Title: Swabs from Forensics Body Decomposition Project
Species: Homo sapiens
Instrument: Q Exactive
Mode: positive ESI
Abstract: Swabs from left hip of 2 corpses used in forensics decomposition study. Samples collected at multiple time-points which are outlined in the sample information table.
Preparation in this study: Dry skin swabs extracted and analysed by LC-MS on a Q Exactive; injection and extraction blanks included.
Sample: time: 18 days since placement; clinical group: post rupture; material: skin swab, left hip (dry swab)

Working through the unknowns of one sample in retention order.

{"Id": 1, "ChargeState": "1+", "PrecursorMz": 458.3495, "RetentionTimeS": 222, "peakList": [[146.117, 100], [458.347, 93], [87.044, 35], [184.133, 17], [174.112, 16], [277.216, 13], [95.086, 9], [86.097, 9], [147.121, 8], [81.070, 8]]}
Small ions: 95.086 C7H11+, 87.044 C4H7O2+, 86.097 C5H12N+, 81.070 C6H9+. Formula: undetermined. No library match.

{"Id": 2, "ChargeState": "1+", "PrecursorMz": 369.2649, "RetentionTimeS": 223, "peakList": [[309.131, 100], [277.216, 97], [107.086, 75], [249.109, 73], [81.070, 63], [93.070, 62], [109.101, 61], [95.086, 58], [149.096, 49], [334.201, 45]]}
Small ions: 109.101 C8H13+, 107.086 C8H11+, 95.086 C7H11+, 93.070 C7H9+, 81.070 C6H9+. Formula: undetermined. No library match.

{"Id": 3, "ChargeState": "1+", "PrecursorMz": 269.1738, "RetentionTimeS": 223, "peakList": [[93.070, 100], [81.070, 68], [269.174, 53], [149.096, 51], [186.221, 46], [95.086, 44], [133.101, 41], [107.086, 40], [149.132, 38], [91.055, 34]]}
Small ions: 149.132 C11H17+, 133.101 C10H13+, 107.086 C8H11+, 95.086 C7H11+, 93.070 C7H9+, 91.055 C7H7+, 81.070 C6H9+. Formula: undetermined. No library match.

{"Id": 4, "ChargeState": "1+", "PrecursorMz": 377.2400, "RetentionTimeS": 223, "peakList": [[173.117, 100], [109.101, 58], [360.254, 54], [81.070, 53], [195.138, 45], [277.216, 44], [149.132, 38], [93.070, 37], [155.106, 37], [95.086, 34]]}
Small ions: 149.132 C11H17+, 109.101 C8H13+, 95.086 C7H11+, 93.070 C7H9+, 81.070 C6H9+. Formula: undetermined. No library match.

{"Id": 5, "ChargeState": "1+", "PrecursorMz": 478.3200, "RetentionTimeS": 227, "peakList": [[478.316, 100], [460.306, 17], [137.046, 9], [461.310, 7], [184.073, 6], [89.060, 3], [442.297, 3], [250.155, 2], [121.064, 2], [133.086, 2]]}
Small ions: 89.060 C4H9O2+. Formula: undetermined. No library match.

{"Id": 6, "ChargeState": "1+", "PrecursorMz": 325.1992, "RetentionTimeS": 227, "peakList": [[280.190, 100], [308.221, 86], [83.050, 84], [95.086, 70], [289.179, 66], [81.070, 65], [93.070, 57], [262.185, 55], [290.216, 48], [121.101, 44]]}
Neutral losses: 2 H2O to 289.179. Small ions: 95.086 C7H11+, 93.070 C7H9+, 83.050 C5H7O+, 81.070 C6H9+. Formula: undetermined. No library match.

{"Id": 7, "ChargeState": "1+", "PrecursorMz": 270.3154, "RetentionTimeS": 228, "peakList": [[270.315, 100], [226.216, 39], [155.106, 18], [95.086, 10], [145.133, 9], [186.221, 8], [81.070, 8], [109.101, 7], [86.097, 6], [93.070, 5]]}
Ion formula probably C18H40N+.

{"Id": 8, "ChargeState": "1+", "PrecursorMz": 266.1860, "RetentionTimeS": 232, "peakList": [[266.186, 100, "C14H24N3O2+ (precursor)"], [114.066, 89, "C4H8N3O+"], [115.070, 4], [83.086, 4, "C6H11+"], [81.070, 4, "C6H9+"], [250.180, 3], [140.143, 3], [95.086, 3], [245.047, 3], [93.070, 3]]}
Ion formula probably C14H24N3O2+. The call may need more than this one scan.

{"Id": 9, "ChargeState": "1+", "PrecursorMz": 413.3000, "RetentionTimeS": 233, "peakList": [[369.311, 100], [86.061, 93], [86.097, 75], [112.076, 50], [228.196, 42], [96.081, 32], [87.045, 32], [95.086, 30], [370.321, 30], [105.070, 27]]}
Neutral losses: CO2 to 369.311. Small ions: 112.076 C6H10NO+, 105.070 C8H9+, 96.081 C6H10N+, 95.086 C7H11+, 87.045 C4H7O2+, 86.097 C5H12N+, 86.061 C4H8NO+. Ranked ion formulas (unconfirmed): C22H41N2O5+ (87% of fragment height). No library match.

{"Id": 10, "ChargeState": "1+", "PrecursorMz": 394.2252, "RetentionTimeS": 234, "peakList": [[277.216, 100], [81.070, 96, "C6H9+"], [95.086, 82, "C7H11+"], [359.188, 74, "C18H31O5S+ (loss of H2O + NH3)"], [109.101, 63, "C8H13+"], [279.231, 53], [93.070, 52, "C7H9+"], [121.101, 42], [135.117, 40, "C10H15+"], [107.086, 40, "C8H11+"]]}
Composition C18H36NO6S+; not identified further.

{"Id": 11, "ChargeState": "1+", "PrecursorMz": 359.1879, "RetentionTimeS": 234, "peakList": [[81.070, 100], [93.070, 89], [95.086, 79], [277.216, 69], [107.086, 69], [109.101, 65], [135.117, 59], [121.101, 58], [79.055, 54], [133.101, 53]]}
Small ions: 135.117 C10H15+, 133.101 C10H13+, 109.101 C8H13+, 107.086 C8H11+, 95.086 C7H11+, 93.070 C7H9+, 81.070 C6H9+, 79.055 C6H7+. Ranked ion formulas (unconfirmed): C21H28ClN2O+ (94% of fragment height). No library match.

{"Id": 12, "ChargeState": "1+", "PrecursorMz": 429.1177, "RetentionTimeS": 235, "peakList": [[429.118, 100, "C22H21O9+ (precursor)"], [193.049, 71, "C10H9O4+"], [385.091, 45, "C20H17O8+ (loss of C2H4O)"], [149.023, 30, "C8H5O3+"], [237.075, 29, "C12H13O5+"], [118.086, 23], [341.065, 22, "C18H13O7+ (loss of C4H8O2)"], [359.076, 14, "C18H15O8+ (loss of C4H6O)"], [386.095, 12], [244.190, 12]]}
Likely formula C22H20O9 ([M+H]+, ion C22H21O9+). Class: Carboxylic acids and derivatives.
Possible structures for C22H20O9 [M+H]+ (probability): O=C1OCCOCCOC(=O)c2ccc(cc2)C(=O)OCCOC(=O)c2ccc1cc2 (0.52) | O=C1OCCOCCOC(=O)c2cccc(c2)C(=O)OCCOC(=O)c2cccc1c2 (0.08) | none of these (0.40)

{"Id": 13, "ChargeState": "1+", "PrecursorMz": 500.3794, "RetentionTimeS": 235, "peakList": [[117.091, 100, "C6H13O2+"], [175.133, 40, "C9H19O3+"], [233.174, 14, "C12H25O4+"], [115.076, 9, "C6H11O2+"], [118.094, 7], [483.353, 6, "C24H51O9+ (loss of NH3)"], [144.102, 5], [99.081, 5, "C6H11O+"], [176.136, 5], [291.217, 3]]}
[M+NH4]+ of C24H50O9, probably PPG (8), CC(O)COC(C)COC(C)COC(C)COC(C)COC(C)COC(C)COC(C)CO. Class: Organooxygen compounds.
Possible structures for C24H50O9 [M+NH4]+ (probability): PPG (8), CC(O)COC(C)COC(C)COC(C)COC(C)COC(C)COC(C)COC(C)CO (0.75) | OCCCOCCCOCCCOCCCOCCCOCCCOCCCOCCCO (0.05) | CC(O)COC(C)COC(C)COC(C)COCC(C)OCC(C)OCC(C)OCC(C)O (0.04) | none of these (0.16)

{"Id": 14, "ChargeState": "1+", "PrecursorMz": 483.3535, "RetentionTimeS": 237, "peakList": [[117.091, 100, "C6H13O2+"], [175.133, 28, "C9H19O3+"], [172.133, 13], [89.060, 13, "C4H9O2+"], [115.076, 12, "C6H11O2+"], [232.169, 11], [105.070, 11, "C8H9+"], [154.122, 10], [121.065, 10, "C8H9O+"], [81.070, 10, "C6H9+"]]}
Tentatively PPG (8), CC(O)COC(C)COC(C)COC(C)COC(C)COC(C)COC(C)COC(C)CO (C24H50O9, [M+H]+). Class: Organooxygen compounds.
Possible structures for C24H50O9 [M+H]+ (probability): PPG (8), CC(O)COC(C)COC(C)COC(C)COC(C)COC(C)COC(C)COC(C)CO (0.58) | OCCCOCCCOCCCOCCCOCCCOCCCOCCCOCCCO (0.03) | CC(O)COC(C)COC(C)COC(C)COCC(C)OCC(C)OCC(C)OCC(C)O (0.03) | none of these (0.36)

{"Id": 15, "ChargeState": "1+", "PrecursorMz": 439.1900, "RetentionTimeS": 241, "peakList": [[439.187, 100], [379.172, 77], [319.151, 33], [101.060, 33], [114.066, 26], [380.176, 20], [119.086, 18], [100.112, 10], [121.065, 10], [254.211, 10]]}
Small ions: 121.065 C8H9O+, 119.086 C9H11+, 114.066 C4H8N3O+, 101.060 C5H9O2+, 100.112 C6H14N+. Formula: undetermined. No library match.

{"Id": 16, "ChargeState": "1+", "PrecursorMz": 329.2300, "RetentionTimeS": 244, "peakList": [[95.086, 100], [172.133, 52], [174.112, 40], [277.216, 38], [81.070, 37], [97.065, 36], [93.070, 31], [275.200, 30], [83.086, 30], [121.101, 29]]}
Neutral losses: 3 H2O to 275.200. Small ions: 97.065 C6H9O+, 95.086 C7H11+, 93.070 C7H9+, 83.086 C6H11+, 81.070 C6H9+. Formula: undetermined. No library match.

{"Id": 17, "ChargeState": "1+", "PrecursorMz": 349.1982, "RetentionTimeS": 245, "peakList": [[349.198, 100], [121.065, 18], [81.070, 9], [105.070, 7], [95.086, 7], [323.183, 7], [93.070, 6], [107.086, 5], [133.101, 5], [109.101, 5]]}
Small ions: 133.101 C10H13+, 121.065 C8H9O+, 109.101 C8H13+, 107.086 C8H11+, 105.070 C8H9+, 95.086 C7H11+, 93.070 C7H9+, 81.070 C6H9+. Ranked ion formulas (unconfirmed): C18H30NaO5+ (100% of fragment height). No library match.

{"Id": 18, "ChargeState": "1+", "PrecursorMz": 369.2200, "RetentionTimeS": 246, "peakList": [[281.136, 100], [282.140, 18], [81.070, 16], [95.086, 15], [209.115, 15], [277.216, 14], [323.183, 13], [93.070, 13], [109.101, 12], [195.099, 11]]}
Small ions: 109.101 C8H13+, 95.086 C7H11+, 93.070 C7H9+, 81.070 C6H9+. Formula: undetermined. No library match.

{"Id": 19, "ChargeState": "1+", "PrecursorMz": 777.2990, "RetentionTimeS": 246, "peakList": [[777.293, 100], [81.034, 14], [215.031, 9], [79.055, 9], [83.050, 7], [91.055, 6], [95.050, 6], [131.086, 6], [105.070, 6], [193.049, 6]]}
Small ions: 131.086 C10H11+, 105.070 C8H9+, 95.050 C6H7O+, 91.055 C7H7+, 83.050 C5H7O+, 81.034 C5H5O+, 79.055 C6H7+. Formula: undetermined. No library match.

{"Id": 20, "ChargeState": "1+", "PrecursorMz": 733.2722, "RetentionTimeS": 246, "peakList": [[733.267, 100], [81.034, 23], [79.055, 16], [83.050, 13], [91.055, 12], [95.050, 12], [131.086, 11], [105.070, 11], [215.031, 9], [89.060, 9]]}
Small ions: 131.086 C10H11+, 105.070 C8H9+, 95.050 C6H7O+, 91.055 C7H7+, 89.060 C4H9O2+, 83.050 C5H7O+, 81.034 C5H5O+, 79.055 C6H7+. Ranked ion formulas (unconfirmed): C36H45O16+ (91% of fragment height). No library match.

{"Id": 21, "ChargeState": "1+", "PrecursorMz": 821.3175, "RetentionTimeS": 247, "peakList": [[821.319, 100, "C38H54NaO18+ (precursor)"], [81.034, 14, "C5H5O+"], [215.031, 10, "C10H8NaO4+"], [79.055, 8, "C6H7+"], [193.049, 7, "C10H9O4+"], [95.050, 7, "C6H7O+"], [83.050, 7, "C5H7O+"], [131.086, 6, "C10H11+"], [91.055, 6, "C7H7+"], [105.070, 6, "C8H9+"]]}
Ion formula probably C38H54NaO18+. This ion alone may not settle the call.

{"Id": 22, "ChargeState": "1+", "PrecursorMz": 772.3382, "RetentionTimeS": 247, "peakList": [[385.091, 100, "C20H17O8+"], [89.060, 29, "C4H9O2+"], [386.095, 24], [193.049, 23, "C10H9O4+"], [429.117, 19], [133.086, 19, "C6H13O3+"], [81.034, 15, "C5H5O+"], [79.055, 11, "C6H7+"], [91.055, 8, "C7H7+"], [83.050, 8, "C5H7O+"]]}
Ion formula probably C36H54NO17+.
Possible structures for C36H50O17 [M+NH4]+ (probability): O=C(OCCOCCOCCOCCO)c1ccc(C(=O)OCCOCCOC(=O)c2ccc(C(=O)OCCOCCOCCOCCO)cc2)cc1 (in silico) (0.10) | none of these (0.90)

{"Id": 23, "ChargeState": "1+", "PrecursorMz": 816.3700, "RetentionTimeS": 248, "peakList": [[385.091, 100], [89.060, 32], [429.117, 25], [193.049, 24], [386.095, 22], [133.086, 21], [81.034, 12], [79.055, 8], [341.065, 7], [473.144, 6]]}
Small ions: 89.060 C4H9O2+, 81.034 C5H5O+, 79.055 C6H7+. Formula: undetermined. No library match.

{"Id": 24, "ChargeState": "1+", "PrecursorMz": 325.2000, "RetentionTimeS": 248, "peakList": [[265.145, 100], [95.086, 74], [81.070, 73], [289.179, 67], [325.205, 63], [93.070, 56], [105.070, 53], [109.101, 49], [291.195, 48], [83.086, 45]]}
Neutral losses: 2 H2O to 289.179. Small ions: 109.101 C8H13+, 105.070 C8H9+, 95.086 C7H11+, 93.070 C7H9+, 83.086 C6H11+, 81.070 C6H9+. Formula: undetermined. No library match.

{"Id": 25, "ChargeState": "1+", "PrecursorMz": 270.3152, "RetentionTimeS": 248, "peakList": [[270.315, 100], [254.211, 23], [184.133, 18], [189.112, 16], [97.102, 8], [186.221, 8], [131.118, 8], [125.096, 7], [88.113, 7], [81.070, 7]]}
Ion formula probably C18H40N+.

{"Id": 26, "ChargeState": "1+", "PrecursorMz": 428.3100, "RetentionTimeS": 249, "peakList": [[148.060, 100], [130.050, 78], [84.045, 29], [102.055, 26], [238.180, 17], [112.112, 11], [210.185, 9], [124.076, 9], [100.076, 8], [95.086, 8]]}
Small ions: 130.050 C5H8NO3+, 124.076 C7H10NO+, 112.112 C7H14N+, 102.055 C4H8NO2+, 100.076 C5H10NO+, 95.086 C7H11+, 84.045 C4H6NO+. Formula: undetermined. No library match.

{"Id": 27, "ChargeState": "1+", "PrecursorMz": 405.2486, "RetentionTimeS": 249, "peakList": [[137.046, 100, "C5H5N4O+"], [388.285, 24], [405.249, 18, "C21H33N4O4+ (precursor)"], [274.216, 18, "C18H28NO+"], [292.227, 16], [387.238, 11, "C21H31N4O3+ (loss of H2O)"], [102.055, 6, "C4H8NO2+"], [138.050, 5], [250.155, 5, "C13H20N3O2+"], [113.096, 5, "C7H13O+"]]}
Ion formula probably C21H33N4O4+. A better scan would help confirm this.

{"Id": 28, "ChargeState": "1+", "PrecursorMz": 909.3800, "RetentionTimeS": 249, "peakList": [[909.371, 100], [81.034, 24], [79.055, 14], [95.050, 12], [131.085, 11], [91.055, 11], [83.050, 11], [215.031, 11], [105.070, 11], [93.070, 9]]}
Small ions: 131.085 C10H11+, 105.070 C8H9+, 95.050 C6H7O+, 93.070 C7H9+, 91.055 C7H7+, 83.050 C5H7O+, 81.034 C5H5O+, 79.055 C6H7+. Formula: undetermined. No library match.

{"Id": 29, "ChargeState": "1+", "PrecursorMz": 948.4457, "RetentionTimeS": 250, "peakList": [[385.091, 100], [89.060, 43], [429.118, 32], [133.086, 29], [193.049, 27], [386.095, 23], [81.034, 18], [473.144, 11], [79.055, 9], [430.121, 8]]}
Small ions: 133.086 C6H13O3+, 89.060 C4H9O2+, 81.034 C5H5O+, 79.055 C6H7+. Formula: undetermined. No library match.

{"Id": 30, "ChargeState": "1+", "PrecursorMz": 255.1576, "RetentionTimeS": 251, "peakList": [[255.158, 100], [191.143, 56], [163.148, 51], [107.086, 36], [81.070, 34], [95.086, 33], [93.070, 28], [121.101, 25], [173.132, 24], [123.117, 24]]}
Neutral losses: CH2O2 + H2O to 191.143, C5H8O4 to 123.117. Small ions: 163.148 C12H19+, 123.117 C9H15+, 107.086 C8H11+, 95.086 C7H11+, 93.070 C7H9+. Ranked ion formulas (unconfirmed): C13H20N4Na+ (84% of fragment height). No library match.

{"Id": 31, "ChargeState": "1+", "PrecursorMz": 429.3320, "RetentionTimeS": 251, "peakList": [[148.060, 100, "C5H10NO4+"], [130.050, 76, "C5H8NO3+"], [429.332, 57, "C23H45N2O5+ (precursor)"], [84.045, 30, "C4H6NO+"], [102.055, 25, "C4H8NO2+"], [149.064, 6], [95.086, 5, "C7H11+"], [412.305, 4, "C23H42NO5+ (loss of NH3)"], [131.053, 4], [121.101, 4]]}
Tentatively the lipid FA 18:1 amide of glutamic acid (C23H41NO5, [M+NH4]+).

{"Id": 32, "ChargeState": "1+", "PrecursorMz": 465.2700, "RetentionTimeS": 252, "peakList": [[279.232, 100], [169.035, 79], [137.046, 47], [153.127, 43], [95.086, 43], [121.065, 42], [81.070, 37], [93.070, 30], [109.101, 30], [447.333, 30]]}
Small ions: 121.065 C8H9O+, 109.101 C8H13+, 95.086 C7H11+, 93.070 C7H9+, 81.070 C6H9+. Ranked ion formulas (unconfirmed): C23H37N4O6+ (86% of fragment height). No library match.

{"Id": 33, "ChargeState": "1+", "PrecursorMz": 541.3955, "RetentionTimeS": 253, "peakList": [[117.091, 100, "C6H13O2+"], [175.133, 27, "C9H19O3+"], [481.204, 20], [421.183, 16], [159.117, 14, "C12H15+"], [361.162, 13], [89.060, 13, "C4H9O2+"], [301.141, 12], [241.120, 11], [219.138, 10, "C14H19O2+"]]}
[M+H]+ of C27H56O10, probably PPG (9), CC(O)COC(C)COC(C)COC(C)COC(C)COC(C)COC(C)COC(C)COC(C)CO. Class: Organooxygen compounds.
Possible structures for C27H56O10 [M+H]+ (probability): PPG (9), CC(O)COC(C)COC(C)COC(C)COC(C)COC(C)COC(C)COC(C)COC(C)CO (0.82) | none of these (0.18)

{"Id": 34, "ChargeState": "1+", "PrecursorMz": 558.4211, "RetentionTimeS": 253, "peakList": [[117.091, 100, "C6H13O2+"], [175.133, 42, "C9H19O3+"], [233.174, 15, "C12H25O4+"], [115.076, 9, "C6H11O2+"], [118.094, 7], [176.136, 5], [89.060, 5, "C4H9O2+"], [99.081, 4, "C6H11O+"], [291.216, 4], [101.096, 4]]}
Tentatively PPG (9), CC(O)COC(C)COC(C)COC(C)COC(C)COC(C)COC(C)COC(C)COC(C)CO (C27H56O10, [M+NH4]+).
Possible structures for C27H56O10 [M+NH4]+ (probability): PPG (9), CC(O)COC(C)COC(C)COC(C)COC(C)COC(C)COC(C)COC(C)COC(C)CO (0.66) | none of these (0.34)
